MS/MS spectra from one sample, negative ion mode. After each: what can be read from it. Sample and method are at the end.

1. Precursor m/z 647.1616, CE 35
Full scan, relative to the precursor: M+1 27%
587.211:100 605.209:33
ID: Ion formula C30H31O16-; adduct and structure open. A better scan would help confirm this. Much of the strong signal is not assigned to this ion. RT 49.8 min.

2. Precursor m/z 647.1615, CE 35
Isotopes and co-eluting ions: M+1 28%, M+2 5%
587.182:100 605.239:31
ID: Ion formula C30H31O16-; adduct and structure open. A better scan would help confirm this. RT 49.8 min.

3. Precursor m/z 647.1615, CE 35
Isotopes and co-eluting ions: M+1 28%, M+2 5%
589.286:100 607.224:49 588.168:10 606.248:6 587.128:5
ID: Ion formula C30H31O16-; adduct and structure open. A better scan would help confirm this. Much of the strong signal is not assigned to this ion. RT 49.8 min.

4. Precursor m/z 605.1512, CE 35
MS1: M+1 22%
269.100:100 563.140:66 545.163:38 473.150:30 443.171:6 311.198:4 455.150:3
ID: Ion formula probably C28H29O15-. A better scan would help confirm this. RT 49.8 min.

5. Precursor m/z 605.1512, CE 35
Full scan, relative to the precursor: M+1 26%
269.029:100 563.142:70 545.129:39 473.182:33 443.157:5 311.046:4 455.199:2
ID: Ion formula probably C28H29O15-. RT 49.8 min.
Peak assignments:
311.046: C6H15O14-
473.182: C25H29O9- loss of C3O6
545.129: C26H25O13- loss of C2H4O2
563.142: C26H27O14- loss of C2H2O

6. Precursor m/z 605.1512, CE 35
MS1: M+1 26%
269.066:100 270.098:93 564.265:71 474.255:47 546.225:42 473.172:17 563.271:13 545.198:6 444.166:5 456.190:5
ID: Ion formula probably C28H29O15-. RT 49.9 min.

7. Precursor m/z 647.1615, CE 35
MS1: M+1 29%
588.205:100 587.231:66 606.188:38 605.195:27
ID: Ion formula C30H31O16-; adduct and structure open. A better scan would help confirm this. Much of the strong signal is not assigned to this ion. RT 49.9 min.

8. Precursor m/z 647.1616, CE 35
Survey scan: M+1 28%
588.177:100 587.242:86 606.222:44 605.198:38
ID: Ion formula C30H31O16-; adduct and structure open. A better scan would help confirm this. Much of the strong signal is not assigned to this ion. RT 49.9 min.

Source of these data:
Listed for the study as a whole: Petroselinum crispum, blank sample
Mass spectrometer: LTQ-FT (Thermo Fisher Scientific)
This injection: organism: Petroselinum crispum; tissue: shoot; treatment: greenhouse grown, 34S labeled
Dataset: LC-MS analysis of parsley
Repository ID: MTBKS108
